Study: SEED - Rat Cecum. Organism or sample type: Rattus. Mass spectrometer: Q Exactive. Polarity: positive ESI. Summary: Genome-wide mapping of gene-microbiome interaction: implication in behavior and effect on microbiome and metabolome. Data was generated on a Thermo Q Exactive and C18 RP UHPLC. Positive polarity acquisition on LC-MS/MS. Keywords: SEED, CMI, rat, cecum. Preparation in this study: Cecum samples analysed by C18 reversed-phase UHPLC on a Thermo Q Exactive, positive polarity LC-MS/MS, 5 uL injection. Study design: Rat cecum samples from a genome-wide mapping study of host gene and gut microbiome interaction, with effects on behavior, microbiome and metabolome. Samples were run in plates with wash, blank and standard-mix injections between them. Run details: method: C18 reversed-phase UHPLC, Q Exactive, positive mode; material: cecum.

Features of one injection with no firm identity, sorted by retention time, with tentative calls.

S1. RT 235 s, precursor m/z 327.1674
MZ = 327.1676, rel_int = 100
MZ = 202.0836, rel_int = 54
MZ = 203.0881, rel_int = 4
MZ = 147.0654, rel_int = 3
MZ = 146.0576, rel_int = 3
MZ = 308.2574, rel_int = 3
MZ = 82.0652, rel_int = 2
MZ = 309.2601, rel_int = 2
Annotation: C17H24N2NaO3+; most likely C17H24N2O3 as [M+Na]+. No structure assigned. A better scan would help confirm this.
Peak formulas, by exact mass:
- 82.0652: C5H8N+
- 146.0576: C7H9NNaO+ (loss of C10H15NO2)
- 202.0836: C10H13NNaO2+ (loss of C7H11NO)
- 327.1676: precursor

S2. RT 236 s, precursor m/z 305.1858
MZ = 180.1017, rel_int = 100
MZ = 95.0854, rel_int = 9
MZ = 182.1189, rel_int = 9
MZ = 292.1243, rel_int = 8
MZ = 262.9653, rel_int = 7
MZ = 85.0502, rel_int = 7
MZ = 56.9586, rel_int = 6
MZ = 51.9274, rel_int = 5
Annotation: Ion formula probably C17H25N2O3+. A better scan would help confirm this.
Peak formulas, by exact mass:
- 95.0854: C7H11+
- 180.1017: C10H14NO2+ (loss of C7H11NO)

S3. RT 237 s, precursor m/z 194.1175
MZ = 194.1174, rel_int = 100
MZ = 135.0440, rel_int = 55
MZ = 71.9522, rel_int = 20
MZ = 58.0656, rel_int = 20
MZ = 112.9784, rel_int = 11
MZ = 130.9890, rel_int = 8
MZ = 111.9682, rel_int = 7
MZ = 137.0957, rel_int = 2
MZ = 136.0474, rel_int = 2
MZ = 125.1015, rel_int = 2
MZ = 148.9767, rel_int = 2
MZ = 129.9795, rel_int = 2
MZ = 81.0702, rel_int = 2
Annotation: C11H16NO2+; most likely C11H16NO2 as [M]+. No structure assigned.
Structure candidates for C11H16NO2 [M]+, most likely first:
- (4-carboxyphenyl)methyl-trimethylazanium, C[N+](C)(C)Cc1ccc(C(=O)O)cc1 (48%)
- (3-carboxyphenyl)methyl-trimethylazanium, C[N+](C)(C)Cc1cccc(C(=O)O)c1 (3%)
- none of these (49%)
Peak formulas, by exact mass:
- 58.0656: C3H8N+ (loss of C8H8O2)
- 135.0440: C8H7O2+ (loss of C3H9N)
- 137.0957: C9H13O+ (loss of C2H3NO)
- 194.1174: precursor

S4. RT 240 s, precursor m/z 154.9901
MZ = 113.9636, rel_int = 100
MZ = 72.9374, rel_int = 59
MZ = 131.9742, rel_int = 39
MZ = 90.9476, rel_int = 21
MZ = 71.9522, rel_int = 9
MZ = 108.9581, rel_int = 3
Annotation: Likely inorganic or metal-containing ion.

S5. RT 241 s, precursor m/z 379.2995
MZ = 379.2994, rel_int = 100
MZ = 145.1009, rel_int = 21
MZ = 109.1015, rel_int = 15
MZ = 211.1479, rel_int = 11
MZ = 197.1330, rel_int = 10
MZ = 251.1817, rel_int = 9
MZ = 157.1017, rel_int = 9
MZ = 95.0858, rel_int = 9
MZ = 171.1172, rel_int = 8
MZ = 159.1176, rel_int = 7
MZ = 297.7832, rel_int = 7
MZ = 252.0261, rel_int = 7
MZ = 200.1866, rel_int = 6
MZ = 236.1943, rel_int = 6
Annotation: Ion formula probably C27H39O+.
Structure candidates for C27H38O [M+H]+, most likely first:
- CC=CC=C(COCc1ccc(C)cc1)C(C)C=CC(C)C(C)=CC=C(C)C (13%)
- C=C(C(=C)C(C)C1(C)COC1)C1CC(C)C(C(=C)Cc2ccc(C)c(C)c2)C1 (5%)
- C=C=CC=CC(CC)C1=CCC2C3CC=C4CC(O)CCC4(C)C3CCC12C (4%)
- none of these (78%)
Peak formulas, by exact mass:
- 95.0858: C7H11+
- 109.1015: C8H13+
- 145.1009: C11H13+
- 157.1017: C12H13+
- 159.1176: C12H15+
- 171.1172: C13H15+
- 197.1330: C15H17+ (loss of C12H22O)
- 211.1479: C16H19+ (loss of C11H20O)
- 379.2994: precursor

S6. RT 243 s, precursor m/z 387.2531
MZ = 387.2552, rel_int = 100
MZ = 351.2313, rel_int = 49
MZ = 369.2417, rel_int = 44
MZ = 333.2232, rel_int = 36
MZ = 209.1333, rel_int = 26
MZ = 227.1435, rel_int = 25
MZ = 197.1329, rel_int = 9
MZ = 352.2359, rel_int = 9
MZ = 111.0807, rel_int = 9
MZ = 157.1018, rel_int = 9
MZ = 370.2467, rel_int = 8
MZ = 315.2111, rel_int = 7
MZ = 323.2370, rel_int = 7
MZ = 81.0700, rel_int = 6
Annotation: Mass differences fit H2O to 369.2417, 2 H2O to 351.2313, CH2O2 + H2O to 323.2370. Fragments with one fitting formula: 157.1018 C12H13+, 111.0807 C7H11O+, 81.0700 C6H9+. Formula: undetermined. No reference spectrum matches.

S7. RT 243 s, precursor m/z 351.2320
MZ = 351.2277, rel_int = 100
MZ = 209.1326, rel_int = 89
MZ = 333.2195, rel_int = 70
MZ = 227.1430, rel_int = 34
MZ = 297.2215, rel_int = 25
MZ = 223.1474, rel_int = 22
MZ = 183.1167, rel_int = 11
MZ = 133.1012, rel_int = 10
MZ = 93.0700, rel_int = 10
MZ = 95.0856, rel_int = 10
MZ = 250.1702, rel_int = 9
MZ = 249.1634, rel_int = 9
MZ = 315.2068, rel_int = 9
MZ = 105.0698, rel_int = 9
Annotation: Fragments with one fitting formula: 133.1012 C10H13+, 105.0698 C8H9+, 95.0856 C7H11+, 93.0700 C7H9+. Formula: undetermined. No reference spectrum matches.

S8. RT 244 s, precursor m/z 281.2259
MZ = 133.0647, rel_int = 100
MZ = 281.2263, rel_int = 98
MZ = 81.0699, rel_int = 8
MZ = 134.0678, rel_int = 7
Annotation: The ion is C21H29+. A better scan would help confirm this.

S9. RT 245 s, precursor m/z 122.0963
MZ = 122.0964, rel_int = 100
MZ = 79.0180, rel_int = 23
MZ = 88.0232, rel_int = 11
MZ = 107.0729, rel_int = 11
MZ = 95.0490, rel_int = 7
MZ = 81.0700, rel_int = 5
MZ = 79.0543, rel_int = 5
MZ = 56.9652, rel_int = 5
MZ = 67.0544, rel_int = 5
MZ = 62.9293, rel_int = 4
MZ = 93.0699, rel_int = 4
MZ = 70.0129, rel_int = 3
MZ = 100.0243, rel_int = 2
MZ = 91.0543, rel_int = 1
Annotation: C8H12N+; most likely C8H11N as [M+H]+. No structure assigned.

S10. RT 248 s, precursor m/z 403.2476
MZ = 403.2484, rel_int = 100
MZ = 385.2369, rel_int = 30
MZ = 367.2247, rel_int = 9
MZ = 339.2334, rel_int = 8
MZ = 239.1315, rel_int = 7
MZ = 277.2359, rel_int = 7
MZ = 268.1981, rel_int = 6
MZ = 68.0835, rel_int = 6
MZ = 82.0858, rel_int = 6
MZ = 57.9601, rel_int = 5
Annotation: The ion is C24H35O5+.

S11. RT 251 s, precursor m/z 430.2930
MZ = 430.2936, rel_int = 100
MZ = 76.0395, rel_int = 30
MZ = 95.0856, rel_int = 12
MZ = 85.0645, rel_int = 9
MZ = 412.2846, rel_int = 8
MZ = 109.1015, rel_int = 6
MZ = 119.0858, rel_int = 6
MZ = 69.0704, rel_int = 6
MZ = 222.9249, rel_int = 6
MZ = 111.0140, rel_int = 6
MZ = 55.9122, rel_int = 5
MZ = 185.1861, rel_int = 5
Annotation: Ion formula probably C26H40NO4+. A better scan would help confirm this.
Structure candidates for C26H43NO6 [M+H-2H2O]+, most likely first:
- glycohyocholic acid, CC(CCC(=O)NCC(=O)O)C1CCC2C3C(O)C(O)C4CC(O)CCC4(C)C3CCC12C (47%)
- none of these (53%)
Peak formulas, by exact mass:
- 69.0704: C5H9+
- 76.0395: C2H6NO2+
- 85.0645: C5H9O+
- 95.0856: C7H11+
- 109.1015: C8H13+
- 119.0858: C9H11+
- 412.2846: C26H38NO3+ (loss of H2O)
- 430.2936: precursor

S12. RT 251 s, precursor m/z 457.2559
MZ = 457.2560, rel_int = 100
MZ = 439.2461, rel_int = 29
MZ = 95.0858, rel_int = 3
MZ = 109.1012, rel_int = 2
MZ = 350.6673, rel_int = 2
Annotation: Ion formula probably C25H38NaO6+.
Peak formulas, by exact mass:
- 95.0858: C7H11+
- 109.1012: C8H13+
- 439.2461: C25H36NaO5+ (loss of H2O)
- 457.2560: precursor

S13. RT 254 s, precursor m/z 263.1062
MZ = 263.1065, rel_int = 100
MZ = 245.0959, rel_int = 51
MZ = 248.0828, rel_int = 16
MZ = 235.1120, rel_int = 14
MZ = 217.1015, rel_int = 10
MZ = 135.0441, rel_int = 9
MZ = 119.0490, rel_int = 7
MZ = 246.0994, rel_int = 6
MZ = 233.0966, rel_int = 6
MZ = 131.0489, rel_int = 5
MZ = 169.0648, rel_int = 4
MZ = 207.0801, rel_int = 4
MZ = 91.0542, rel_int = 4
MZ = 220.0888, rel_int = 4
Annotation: C18H15O2+; most likely C18H14O2 as [M+H]+. No structure assigned.
Peak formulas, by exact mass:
- 91.0542: C7H7+ (loss of C11H8O2)
- 119.0490: C8H7O+ (loss of C10H8O)
- 131.0489: C9H7O+ (loss of C9H8O)
- 135.0441: C8H7O2+ (loss of C10H8)
- 169.0648: C12H9O+ (loss of C6H6O)
- 207.0801: C15H11O+ (loss of C3H4O)
- 217.1015: C17H13+ (loss of CH2O2)
- 233.0966: C17H13O+ (loss of CH2O)
- 235.1120: C17H15O+ (loss of CO)
- 245.0959: C18H13O+ (loss of H2O)
- 248.0828: C17H12O2+•
- 263.1065: precursor

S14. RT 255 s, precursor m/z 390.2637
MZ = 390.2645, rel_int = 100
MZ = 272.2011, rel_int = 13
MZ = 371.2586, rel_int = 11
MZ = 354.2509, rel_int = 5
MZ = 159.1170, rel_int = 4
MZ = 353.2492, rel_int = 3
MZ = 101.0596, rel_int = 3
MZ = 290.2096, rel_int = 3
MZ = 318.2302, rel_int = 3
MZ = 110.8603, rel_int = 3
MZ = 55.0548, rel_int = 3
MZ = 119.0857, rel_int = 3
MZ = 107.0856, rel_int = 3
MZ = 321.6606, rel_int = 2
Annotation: Ion formula probably C23H36NO4+.

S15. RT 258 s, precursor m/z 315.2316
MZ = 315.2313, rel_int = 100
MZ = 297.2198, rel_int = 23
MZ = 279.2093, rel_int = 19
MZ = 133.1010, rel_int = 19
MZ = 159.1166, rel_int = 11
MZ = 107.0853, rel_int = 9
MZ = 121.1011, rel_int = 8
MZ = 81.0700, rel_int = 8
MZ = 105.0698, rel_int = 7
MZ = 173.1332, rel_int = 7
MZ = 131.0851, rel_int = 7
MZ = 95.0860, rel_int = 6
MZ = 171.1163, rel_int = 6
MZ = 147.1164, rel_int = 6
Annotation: The ion is C21H31O2+.
Structure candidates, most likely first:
- Alfaxalone, CC(=O)C1CCC2C3CCC4CC(O)CCC4(C)C3C(=O)CC12C as [M+H-H2O]+ (30%)
- 21-Hydroxypregnenolone, CC12CCC(O)CC1=CCC1C2CCC2(C)C(C(=O)CO)CCC12 as [M+H-H2O]+ (17%)
- 16-Dehydropregnenolone, CC(=O)C1=CCC2C3CC=C4CC(O)CCC4(C)C3CCC12C as [M+H]+ (13%)
- 3alpha-Hydroxytibolone, C#CC1(O)CCC2C3C(C)CC4=C(CCC(O)C4)C3CCC21C as [M+H]+ (6%)
- 3alpha-Ethynyl-3-hydroxy-5alpha-androstan-17-one, C#CC1(O)CCC2(C)C(CCC3C4CCC(=O)C4(C)CCC32)C1 as [M+H]+ (4%)
- none of these (30%)
Peak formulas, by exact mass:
- 81.0700: C6H9+
- 95.0860: C7H11+
- 105.0698: C8H9+
- 107.0853: C8H11+
- 121.1011: C9H13+ (loss of C12H18O2)
- 131.0851: C10H11+ (loss of C11H20O2)
- 133.1010: C10H13+ (loss of C11H18O2)
- 147.1164: C11H15+ (loss of C10H16O2)
- 159.1166: C12H15+ (loss of C9H16O2)
- 171.1163: C13H15+ (loss of C8H16O2)
- 173.1332: C13H17+ (loss of C8H14O2)
- 315.2313: precursor
